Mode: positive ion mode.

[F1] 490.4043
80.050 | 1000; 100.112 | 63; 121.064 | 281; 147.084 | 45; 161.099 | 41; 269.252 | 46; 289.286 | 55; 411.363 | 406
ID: Best ion formula, uncertain: C34H52NO+. (p = 0.77). It comes off at 10.4 min.
Peak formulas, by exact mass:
  411.363 C29H47O+ loss of C5H5N
  121.064 C8H9O+
  100.112 C6H14N+
  80.050 C5H6N+

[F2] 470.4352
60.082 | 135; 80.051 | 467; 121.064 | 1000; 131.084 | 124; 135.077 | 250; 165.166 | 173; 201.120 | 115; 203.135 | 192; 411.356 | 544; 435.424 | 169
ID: Fragments with one fitting formula: 60.082 C3H10N+. It comes off at 10.4 min.

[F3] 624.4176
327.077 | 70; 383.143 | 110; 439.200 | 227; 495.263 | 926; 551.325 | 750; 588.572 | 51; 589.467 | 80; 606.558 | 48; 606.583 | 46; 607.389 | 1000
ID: Best ion formula, uncertain: C38H59NO4P+. This ion alone may not settle the call. It comes off at 10.4 min.

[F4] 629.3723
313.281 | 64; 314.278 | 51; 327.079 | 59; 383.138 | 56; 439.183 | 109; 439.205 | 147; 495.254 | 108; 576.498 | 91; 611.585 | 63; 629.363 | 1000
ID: Not annotated. It comes off at 10.4 min.

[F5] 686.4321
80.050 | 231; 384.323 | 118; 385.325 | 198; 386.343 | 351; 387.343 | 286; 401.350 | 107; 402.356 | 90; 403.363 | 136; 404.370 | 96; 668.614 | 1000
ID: Fragments with one fitting formula: 80.050 C5H6N+. It comes off at 10.4 min.

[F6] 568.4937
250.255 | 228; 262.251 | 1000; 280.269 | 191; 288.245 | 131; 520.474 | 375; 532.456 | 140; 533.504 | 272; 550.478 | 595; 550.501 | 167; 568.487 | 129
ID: Ion formula C34H66NO5+; adduct and structure open. A better scan would help confirm this. It comes off at 10.4 min.

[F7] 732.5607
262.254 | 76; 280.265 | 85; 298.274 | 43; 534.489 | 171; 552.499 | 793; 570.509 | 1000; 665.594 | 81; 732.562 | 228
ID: A weak lead: HexCer 34:1;O4, C40H77NO10, [M+H]+. (p = 0.53). It comes off at 10.4 min.
Peak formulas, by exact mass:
  732.562 C40H78NO10+ precursor
  570.509 C34H68NO5+
  552.499 C34H66NO4+
  534.489 C34H64NO3+
  298.274 C18H36NO2+
  280.265 C18H34NO+
  262.254 C18H32N+

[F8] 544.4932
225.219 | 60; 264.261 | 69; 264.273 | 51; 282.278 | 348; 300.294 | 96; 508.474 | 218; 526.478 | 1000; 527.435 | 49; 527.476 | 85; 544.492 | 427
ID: Best ion formula, uncertain: C32H66NO5+. This ion alone may not settle the call. It comes off at 10.4 min.

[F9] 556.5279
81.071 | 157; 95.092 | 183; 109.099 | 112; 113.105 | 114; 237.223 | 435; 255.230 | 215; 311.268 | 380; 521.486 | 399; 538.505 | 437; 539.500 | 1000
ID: Best ion formula, uncertain: C34H70NO4+. A better scan would help confirm this. It comes off at 10.4 min.

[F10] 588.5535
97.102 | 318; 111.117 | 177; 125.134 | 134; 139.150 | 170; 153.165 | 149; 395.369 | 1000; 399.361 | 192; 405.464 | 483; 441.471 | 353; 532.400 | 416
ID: Fragments with one fitting formula: 153.165 C11H21+, 111.117 C8H15+, 97.102 C7H13+. It comes off at 10.4 min.

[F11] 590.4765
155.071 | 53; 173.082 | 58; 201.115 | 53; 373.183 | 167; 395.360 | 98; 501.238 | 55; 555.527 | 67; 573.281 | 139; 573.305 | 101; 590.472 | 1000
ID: Fragments with one fitting formula: 155.071 C8H11O3+. It comes off at 10.4 min.

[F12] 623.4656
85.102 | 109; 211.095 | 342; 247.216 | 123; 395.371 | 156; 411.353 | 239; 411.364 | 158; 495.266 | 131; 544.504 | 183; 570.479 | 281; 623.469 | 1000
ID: Best ion formula, uncertain: C38H64NaO5+. This ion alone may not settle the call. It comes off at 10.4 min.

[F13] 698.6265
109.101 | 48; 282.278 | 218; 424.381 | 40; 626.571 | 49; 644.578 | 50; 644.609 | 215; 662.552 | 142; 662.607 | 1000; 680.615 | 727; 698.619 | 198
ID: Likely inorganic or metal-containing ion. (p = 0.80). It comes off at 10.4 min.

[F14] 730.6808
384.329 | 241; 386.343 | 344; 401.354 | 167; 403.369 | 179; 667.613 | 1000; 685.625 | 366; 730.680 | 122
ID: Candidate ion formulas, none certain: C46H88N3O3+ (score 0.12, explains 97%); C44H93NO4P+ (score 0.08, explains 97%). Losses from the precursor: C2H7N to 685.625. It comes off at 10.4 min.

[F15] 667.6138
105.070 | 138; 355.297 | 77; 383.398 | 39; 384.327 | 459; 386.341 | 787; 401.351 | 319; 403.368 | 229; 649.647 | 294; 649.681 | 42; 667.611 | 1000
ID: Likely formula C44H78N2O2 ([M+H]+, ion C44H79N2O2+). (p = 0.72). It comes off at 10.5 min.
Peak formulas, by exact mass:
  667.611 C44H79N2O2+ precursor
  403.368 C26H47N2O+
  401.351 C26H45N2O+
  386.341 C26H44NO+
  384.327 C26H42NO+
  383.398 C24H51N2O+
  105.070 C8H9+
Structure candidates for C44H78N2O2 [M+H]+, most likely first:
  CCCCCCCCC=CCCCCCCCC(=O)NCc1cccc(CNC(=O)CCCCCCCCCCCCCCCCC)c1 (in silico): 0.11
  CCCCCCCCC=CCCCCCCCC(=O)NCc1ccc(CNC(=O)CCCCCCCCCCCCCCCCC)cc1 (in silico): 0.06
  other: 0.83

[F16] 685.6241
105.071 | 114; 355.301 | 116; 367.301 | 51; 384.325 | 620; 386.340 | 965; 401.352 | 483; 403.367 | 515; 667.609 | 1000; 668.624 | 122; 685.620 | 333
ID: Best ion formula, uncertain: C44H81N2O3+. (p = 0.59). It comes off at 10.5 min.
Peak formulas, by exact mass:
  685.620 C44H81N2O3+ precursor
  668.624 C44H80N2O2+•
  403.367 C26H47N2O+
  401.352 C26H45N2O+
  386.340 C26H44NO+
  384.325 C26H42NO+
  367.301 C26H39O+
  355.301 C25H39O+
  105.071 C8H9+
Structure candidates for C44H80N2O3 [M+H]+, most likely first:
  CCCCCCCCCCCCCCCCCC(=O)NCc1cccc(CNC(=O)CCCCCCCCCCC(O)CCCCCC)c1: 0.19
  other: 0.81

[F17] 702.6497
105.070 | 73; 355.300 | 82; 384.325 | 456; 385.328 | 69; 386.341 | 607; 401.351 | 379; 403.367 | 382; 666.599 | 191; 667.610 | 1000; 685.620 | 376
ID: Best ion formula, uncertain: C44H84N3O3+. This ion alone may not settle the call. (p = 0.85). It comes off at 10.5 min.
Peak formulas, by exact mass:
  403.367 C26H47N2O+
  401.351 C26H45N2O+
  355.300 C25H39O+
  105.070 C8H9+

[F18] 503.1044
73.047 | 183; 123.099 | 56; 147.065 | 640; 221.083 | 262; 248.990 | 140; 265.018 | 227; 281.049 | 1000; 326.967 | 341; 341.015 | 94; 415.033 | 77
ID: Likely siloxane background ion. (p = 0.95). It comes off at 10.5 min.

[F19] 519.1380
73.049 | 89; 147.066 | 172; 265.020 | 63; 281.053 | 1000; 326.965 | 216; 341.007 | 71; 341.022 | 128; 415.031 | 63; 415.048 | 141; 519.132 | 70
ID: Likely siloxane background ion. (p = 0.95). It comes off at 10.5 min.

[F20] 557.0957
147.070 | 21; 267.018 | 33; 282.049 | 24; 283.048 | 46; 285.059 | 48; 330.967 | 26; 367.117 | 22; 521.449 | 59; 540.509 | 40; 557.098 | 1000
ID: Likely siloxane background ion. A better scan would help confirm this. (p = 0.93). It comes off at 10.5 min.

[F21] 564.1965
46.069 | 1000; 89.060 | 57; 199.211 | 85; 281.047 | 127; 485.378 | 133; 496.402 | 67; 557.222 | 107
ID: Likely siloxane background ion. A better scan would help confirm this. (p = 0.93). It comes off at 10.5 min.

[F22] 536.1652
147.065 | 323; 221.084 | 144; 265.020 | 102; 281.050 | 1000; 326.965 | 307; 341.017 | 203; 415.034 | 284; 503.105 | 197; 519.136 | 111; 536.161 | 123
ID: Likely siloxane background ion. (p = 0.95). It comes off at 10.5 min.

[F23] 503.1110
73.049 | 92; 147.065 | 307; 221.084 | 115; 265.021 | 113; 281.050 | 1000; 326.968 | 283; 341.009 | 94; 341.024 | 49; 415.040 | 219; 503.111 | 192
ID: Likely siloxane background ion. (p = 0.95). It comes off at 10.5 min.

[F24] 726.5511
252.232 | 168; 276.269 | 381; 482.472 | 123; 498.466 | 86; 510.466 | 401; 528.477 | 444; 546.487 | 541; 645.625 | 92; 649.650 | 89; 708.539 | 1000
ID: Probably HexCer 35:3;O3, C41H75NO9, as [M+H]+. (p = 0.87). It comes off at 10.5 min.
Peak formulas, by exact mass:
  708.539 C41H74NO8+ loss of H2O
  546.487 C35H64NO3+
  528.477 C35H62NO2+
  498.466 C34H60NO+
  482.472 C34H60N+
  276.269 C19H34N+
  252.232 C16H30NO+

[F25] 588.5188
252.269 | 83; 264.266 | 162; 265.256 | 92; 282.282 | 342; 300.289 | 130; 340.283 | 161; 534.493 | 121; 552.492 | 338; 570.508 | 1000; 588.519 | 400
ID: A weak lead: Cer 34:0;O5, C34H69NO6, [M+H]+. A better scan would help confirm this. (p = 0.74). It comes off at 10.5 min.
Peak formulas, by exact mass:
  588.519 C34H70NO6+ precursor
  570.508 C34H68NO5+ loss of H2O
  300.289 C18H38NO2+
  252.269 C17H34N+

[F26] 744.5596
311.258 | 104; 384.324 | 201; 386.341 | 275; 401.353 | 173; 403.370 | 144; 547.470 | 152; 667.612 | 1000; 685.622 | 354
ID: Best ion formula, uncertain: C41H78NO10+. This ion alone may not settle the call. Much of the strong signal is not assigned to this ion. It comes off at 10.6 min.

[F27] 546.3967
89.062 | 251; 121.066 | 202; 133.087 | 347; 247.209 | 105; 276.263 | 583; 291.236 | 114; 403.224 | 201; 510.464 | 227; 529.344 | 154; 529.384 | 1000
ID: Fragments with one fitting formula: 133.087 C6H13O3+, 121.066 C8H9O+. It comes off at 10.6 min.

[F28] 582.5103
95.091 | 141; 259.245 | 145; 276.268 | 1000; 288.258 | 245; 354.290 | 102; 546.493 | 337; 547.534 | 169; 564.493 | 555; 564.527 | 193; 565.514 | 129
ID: Best ion formula, uncertain: C35H68NO5+. A better scan would help confirm this. It comes off at 10.6 min.

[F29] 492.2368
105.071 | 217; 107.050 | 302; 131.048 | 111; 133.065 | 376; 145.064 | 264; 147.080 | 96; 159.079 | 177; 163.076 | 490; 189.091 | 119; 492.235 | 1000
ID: Fragments with one fitting formula: 107.050 C7H7O+, 105.071 C8H9+. It comes off at 10.6 min.

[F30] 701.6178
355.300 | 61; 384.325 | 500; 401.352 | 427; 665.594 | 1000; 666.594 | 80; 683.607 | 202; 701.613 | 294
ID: Best ion formula, uncertain: C44H81N2O4+. Likely class: Fatty Acyls. (p = 0.83). It comes off at 10.6 min.
Peak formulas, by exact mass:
  701.613 C44H81N2O4+ precursor
  683.607 C44H79N2O3+ loss of H2O
  401.352 C26H45N2O+
  384.325 C26H42NO+
  355.300 C25H39O+

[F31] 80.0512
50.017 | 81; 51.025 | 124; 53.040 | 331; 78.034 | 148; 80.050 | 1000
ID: Ion formula C5H6N+; adduct and structure open. It comes off at 10.6 min.

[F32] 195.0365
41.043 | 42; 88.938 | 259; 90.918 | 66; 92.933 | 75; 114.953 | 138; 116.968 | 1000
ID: Likely inorganic or metal-containing ion. (p = 0.80). It comes off at 10.6 min.

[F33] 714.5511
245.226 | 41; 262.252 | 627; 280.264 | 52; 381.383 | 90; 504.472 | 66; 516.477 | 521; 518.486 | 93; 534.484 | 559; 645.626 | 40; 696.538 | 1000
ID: A weak lead: HexCer 34:2;O3, C40H75NO9, [M+H]+. (p = 0.57). It comes off at 10.6 min.
Peak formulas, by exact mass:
  696.538 C40H74NO8+ loss of H2O
  516.477 C34H62NO2+
  280.264 C18H34NO+
  262.252 C18H32N+
  245.226 C18H29+

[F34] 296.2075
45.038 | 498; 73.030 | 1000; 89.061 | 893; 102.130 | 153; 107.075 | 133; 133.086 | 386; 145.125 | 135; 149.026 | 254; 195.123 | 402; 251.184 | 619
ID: Fragments with one fitting formula: 89.061 C4H9O2+. It comes off at 10.6 min.

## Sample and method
Source given for the study: unidentified soil organisms
Acquired on: TripleTOF 5600
Sample: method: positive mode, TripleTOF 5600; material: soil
Project: Nitrogen deposition soil samples
Keywords: untargeted soil metabolomics
